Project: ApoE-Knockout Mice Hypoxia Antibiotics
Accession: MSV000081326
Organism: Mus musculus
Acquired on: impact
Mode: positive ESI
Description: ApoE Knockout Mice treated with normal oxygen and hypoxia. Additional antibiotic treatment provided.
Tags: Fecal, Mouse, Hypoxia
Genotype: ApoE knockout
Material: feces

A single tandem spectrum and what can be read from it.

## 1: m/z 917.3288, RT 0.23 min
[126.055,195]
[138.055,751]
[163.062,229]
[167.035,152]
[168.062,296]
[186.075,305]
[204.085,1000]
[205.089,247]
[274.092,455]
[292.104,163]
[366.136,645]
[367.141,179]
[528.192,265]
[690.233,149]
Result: Ion C35H57N4O24+, likely [M+H-H2O]+ of C35H58N4O25; structure open. This scan alone may not settle the call. Estimated probability 0.71.
